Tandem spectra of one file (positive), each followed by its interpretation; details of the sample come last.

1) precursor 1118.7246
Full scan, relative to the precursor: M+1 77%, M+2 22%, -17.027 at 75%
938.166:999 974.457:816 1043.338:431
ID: Tentative composition C60H96N9O11+. Another ion of the same compound would help confirm this. Much of the strong signal is not assigned to this ion. Eluted at 29.4 min. Collision energy 35.

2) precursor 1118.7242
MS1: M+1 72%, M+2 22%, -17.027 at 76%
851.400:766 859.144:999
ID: Tentative composition C60H96N9O11+. Another ion of the same compound would help confirm this. Much of the strong signal is not assigned to this ion. Eluted at 29.6 min. Collision energy 35.

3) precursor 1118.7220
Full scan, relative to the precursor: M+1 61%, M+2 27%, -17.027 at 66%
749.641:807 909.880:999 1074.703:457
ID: Tentative composition C60H96N9O11+. Another ion of the same compound would help confirm this. Confidence 0.68. Eluted at 29.8 min. Collision energy 35.
Peak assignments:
- 1074.703 C58H92N9O10+ (loss of C2H4O)

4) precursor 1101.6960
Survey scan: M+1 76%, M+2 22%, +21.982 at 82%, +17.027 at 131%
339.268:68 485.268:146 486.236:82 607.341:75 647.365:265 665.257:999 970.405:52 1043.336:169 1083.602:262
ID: [M+H]+ of C60H92N8O11; a weak lead is Aureobasidin A, CCC(C)C1NC(=O)C2CCCN2C(=O)C(Cc2ccccc2)N(C)C(=O)C(Cc2ccccc2)NC(=O)C(C(C)C)N(C)C(=O)C(C(C)CC)OC(=O)C(C(C)(C)O)N(C)C(=O)C(CC(C)C)NC(=O)C(C(C)C)N(C)C1=O or something close to it. A better scan would help confirm this. Confidence 0.52. Eluted at 29.9 min. Collision energy 35.
Possible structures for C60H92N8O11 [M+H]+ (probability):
- Aureobasidin A, CCC(C)C1NC(=O)C2CCCN2C(=O)C(Cc2ccccc2)N(C)C(=O)C(Cc2ccccc2)NC(=O)C(C(C)C)N(C)C(=O)C(C(C)CC)OC(=O)C(C(C)(C)O)N(C)C(=O)C(CC(C)C)NC(=O)C(C(C)C)N(C)C1=O 52%
- CCC(C)C1OC(=O)C(C(C)(C)O)N(C)C(=O)C(CC(C)C)NC(=O)C(C(C)C)N(C)C(=O)C(CC(C)C)NC(=O)C2CCCN2C(=O)C(Cc2ccccc2)N(C)C(=O)C(Cc2ccccc2)NC(=O)C(C(C)C)N(C)C1=O 9%
- CCC(C)C1NC(=O)C2CCCN2C(=O)C(Cc2ccccc2)N(C)C(=O)C(Cc2ccccc2)NC(=O)C(C(C)C)N(C)C(=O)C(C(C)CC)OC(=O)C(C(O)CC)N(C)C(=O)C(CC(C)C)NC(=O)C(C(C)C)N(C)C1=O 5%
- CCC(C)C1N=C(O)C2CCCN2C(=O)C(C(O)c2ccccc2)N(C)C(=O)C(Cc2ccccc2)N=C(O)C(C(C)C)N(C)C(=O)C(C(C)CC)OC(=O)C(C(C)C)N(C)C(=O)C(CC(C)C)N=C(O)C(C(C)C)N(C)C1=O 3%
- CCC(C)C1NC(=O)C2CCCN2C(=O)C(Cc2ccccc2)N(C)C(=O)C(Cc2ccccc2)NC(=O)C(C(C)C)N(C)C(=O)C(C(C)CC)OC(=O)C(C(C)CO)N(C)C(=O)C(CC(C)C)NC(=O)C(C(C)C)N(C)C1=O 3%
- other 28%
Peak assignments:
- 665.257 C32H37N6O10+

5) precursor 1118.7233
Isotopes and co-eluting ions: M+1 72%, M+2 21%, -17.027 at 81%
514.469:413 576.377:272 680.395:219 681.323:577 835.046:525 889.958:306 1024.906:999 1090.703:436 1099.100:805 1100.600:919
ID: Tentative composition C60H96N9O11+. Another ion of the same compound would help confirm this. Much of the strong signal is not assigned to this ion. Eluted at 30.2 min. Collision energy 35.

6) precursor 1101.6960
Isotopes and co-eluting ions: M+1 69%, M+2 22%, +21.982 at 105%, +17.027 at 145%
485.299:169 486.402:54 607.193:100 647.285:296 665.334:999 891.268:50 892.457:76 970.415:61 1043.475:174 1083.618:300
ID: [M+H]+ of C60H92N8O11; a weak lead is Aureobasidin A, CCC(C)C1NC(=O)C2CCCN2C(=O)C(Cc2ccccc2)N(C)C(=O)C(Cc2ccccc2)NC(=O)C(C(C)C)N(C)C(=O)C(C(C)CC)OC(=O)C(C(C)(C)O)N(C)C(=O)C(CC(C)C)NC(=O)C(C(C)C)N(C)C1=O or something close to it. Confidence 0.52. Eluted at 30.5 min. Collision energy 35.
Possible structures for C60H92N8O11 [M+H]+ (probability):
- Aureobasidin A, CCC(C)C1NC(=O)C2CCCN2C(=O)C(Cc2ccccc2)N(C)C(=O)C(Cc2ccccc2)NC(=O)C(C(C)C)N(C)C(=O)C(C(C)CC)OC(=O)C(C(C)(C)O)N(C)C(=O)C(CC(C)C)NC(=O)C(C(C)C)N(C)C1=O 38%
- CCC(C)C1OC(=O)C(C(C)(C)O)N(C)C(=O)C(CC(C)C)NC(=O)C(C(C)C)N(C)C(=O)C(CC(C)C)NC(=O)C2CCCN2C(=O)C(Cc2ccccc2)N(C)C(=O)C(Cc2ccccc2)NC(=O)C(C(C)C)N(C)C1=O 4%
- other 58%

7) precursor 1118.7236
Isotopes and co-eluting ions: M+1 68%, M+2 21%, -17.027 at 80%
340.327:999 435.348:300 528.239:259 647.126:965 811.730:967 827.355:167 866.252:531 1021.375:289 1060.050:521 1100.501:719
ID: Tentative composition C60H96N9O11+. Another ion of the same compound would help confirm this. Much of the strong signal is not assigned to this ion. Eluted at 30.7 min. Collision energy 35.

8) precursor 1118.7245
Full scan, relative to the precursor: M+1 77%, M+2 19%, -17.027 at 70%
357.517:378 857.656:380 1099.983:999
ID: Tentative composition C60H96N9O11+. Another ion of the same compound would help confirm this. Much of the strong signal is not assigned to this ion. Eluted at 30.7 min. Collision energy 35.

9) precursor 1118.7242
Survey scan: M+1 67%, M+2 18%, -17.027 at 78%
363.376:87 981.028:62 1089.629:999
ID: Tentative composition C60H96N9O11+. Another ion of the same compound would help confirm this. Much of the strong signal is not assigned to this ion. Eluted at 30.8 min. Collision energy 35.

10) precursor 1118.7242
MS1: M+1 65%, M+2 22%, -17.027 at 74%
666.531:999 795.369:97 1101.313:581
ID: Tentative composition C60H96N9O11+. Another ion of the same compound would help confirm this. Confidence 0.78. Eluted at 31.0 min. Collision energy 35.
Peak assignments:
- 795.369 C38H51N8O11+

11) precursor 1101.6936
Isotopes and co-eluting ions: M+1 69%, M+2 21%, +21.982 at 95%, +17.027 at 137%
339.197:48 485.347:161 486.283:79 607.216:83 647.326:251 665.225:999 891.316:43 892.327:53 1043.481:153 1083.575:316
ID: [M+H]+ of C60H92N8O11; a weak lead is Aureobasidin A, CCC(C)C1NC(=O)C2CCCN2C(=O)C(Cc2ccccc2)N(C)C(=O)C(Cc2ccccc2)NC(=O)C(C(C)C)N(C)C(=O)C(C(C)CC)OC(=O)C(C(C)(C)O)N(C)C(=O)C(CC(C)C)NC(=O)C(C(C)C)N(C)C1=O or something close to it. Likely class: Peptidomimetics. A better scan would help confirm this. Confidence 0.52. Eluted at 31.1 min. Collision energy 35.
Possible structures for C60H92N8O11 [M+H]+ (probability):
- Aureobasidin A, CCC(C)C1NC(=O)C2CCCN2C(=O)C(Cc2ccccc2)N(C)C(=O)C(Cc2ccccc2)NC(=O)C(C(C)C)N(C)C(=O)C(C(C)CC)OC(=O)C(C(C)(C)O)N(C)C(=O)C(CC(C)C)NC(=O)C(C(C)C)N(C)C1=O 52%
- CCC(C)C1OC(=O)C(C(C)(C)O)N(C)C(=O)C(CC(C)C)NC(=O)C(C(C)C)N(C)C(=O)C(CC(C)C)NC(=O)C2CCCN2C(=O)C(Cc2ccccc2)N(C)C(=O)C(Cc2ccccc2)NC(=O)C(C(C)C)N(C)C1=O 10%
- CCC(C)C1NC(=O)C2CCCN2C(=O)C(Cc2ccccc2)N(C)C(=O)C(Cc2ccccc2)NC(=O)C(C(C)C)N(C)C(=O)C(C(C)CC)OC(=O)C(C(O)CC)N(C)C(=O)C(CC(C)C)NC(=O)C(C(C)C)N(C)C1=O 4%
- CCC(C)C1N=C(O)C2CCCN2C(=O)C(C(O)c2ccccc2)N(C)C(=O)C(Cc2ccccc2)N=C(O)C(C(C)C)N(C)C(=O)C(C(C)CC)OC(=O)C(C(C)C)N(C)C(=O)C(CC(C)C)N=C(O)C(C(C)C)N(C)C1=O 4%
- CCC(C)C1NC(=O)C2CCCN2C(=O)C(Cc2ccccc2)N(C)C(=O)C(Cc2ccccc2)NC(=O)C(C(C)C)N(C)C(=O)C(C(C)CC)OC(=O)C(C(C)CO)N(C)C(=O)C(CC(C)C)NC(=O)C(C(C)C)N(C)C1=O 3%
- other 27%
Peak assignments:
- 665.225 C31H33N6O11+

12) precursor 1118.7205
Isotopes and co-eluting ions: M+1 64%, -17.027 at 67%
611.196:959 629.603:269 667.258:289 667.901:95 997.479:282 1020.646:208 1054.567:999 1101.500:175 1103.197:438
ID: Tentative composition C60H96N9O11+. Another ion of the same compound would help confirm this. Much of the strong signal is not assigned to this ion. Eluted at 31.3 min. Collision energy 35.

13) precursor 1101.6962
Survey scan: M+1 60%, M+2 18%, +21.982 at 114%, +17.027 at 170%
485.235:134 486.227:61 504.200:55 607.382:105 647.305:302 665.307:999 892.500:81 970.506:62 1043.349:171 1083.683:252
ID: [M+H]+ of C60H92N8O11; a weak lead is Aureobasidin A, CCC(C)C1NC(=O)C2CCCN2C(=O)C(Cc2ccccc2)N(C)C(=O)C(Cc2ccccc2)NC(=O)C(C(C)C)N(C)C(=O)C(C(C)CC)OC(=O)C(C(C)(C)O)N(C)C(=O)C(CC(C)C)NC(=O)C(C(C)C)N(C)C1=O or something close to it. A better scan would help confirm this. Confidence 0.52. Eluted at 31.5 min. Collision energy 35.
Possible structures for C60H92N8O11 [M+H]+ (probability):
- Aureobasidin A, CCC(C)C1NC(=O)C2CCCN2C(=O)C(Cc2ccccc2)N(C)C(=O)C(Cc2ccccc2)NC(=O)C(C(C)C)N(C)C(=O)C(C(C)CC)OC(=O)C(C(C)(C)O)N(C)C(=O)C(CC(C)C)NC(=O)C(C(C)C)N(C)C1=O 52%
- CCC(C)C1OC(=O)C(C(C)(C)O)N(C)C(=O)C(CC(C)C)NC(=O)C(C(C)C)N(C)C(=O)C(CC(C)C)NC(=O)C2CCCN2C(=O)C(Cc2ccccc2)N(C)C(=O)C(Cc2ccccc2)NC(=O)C(C(C)C)N(C)C1=O 4%
- CCC(C)C1NC(=O)C2CCCN2C(=O)C(Cc2ccccc2)N(C)C(=O)C(Cc2ccccc2)NC(=O)C(C(C)C)N(C)C(=O)C(C(C)CC)OC(=O)C(C(O)CC)N(C)C(=O)C(CC(C)C)NC(=O)C(C(C)C)N(C)C1=O 3%
- other 41%
Peak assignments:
- 1083.683 C60H91N8O10+ (loss of H2O)
- 892.500 C48H70N5O11+

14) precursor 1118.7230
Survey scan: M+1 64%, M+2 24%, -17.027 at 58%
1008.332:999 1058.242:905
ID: Tentative composition C60H96N9O11+. Another ion of the same compound would help confirm this. Much of the strong signal is not assigned to this ion. Eluted at 31.6 min. Collision energy 35.

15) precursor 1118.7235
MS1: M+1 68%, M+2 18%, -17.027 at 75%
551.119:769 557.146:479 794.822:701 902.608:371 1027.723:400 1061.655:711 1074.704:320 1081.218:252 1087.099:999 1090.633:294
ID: Tentative composition C60H96N9O11+. Another ion of the same compound would help confirm this. Much of the strong signal is not assigned to this ion. Eluted at 31.8 min. Collision energy 35.

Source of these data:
Source given for the study: Brassica oleracea var. capitata
Mass spectrometer: LTQ-FT (Thermo Fisher Scientific)
Sample: tissue: leaf; cultivar: Satsuki Jouou; organism: Brassica oleracea var. capitata
Study: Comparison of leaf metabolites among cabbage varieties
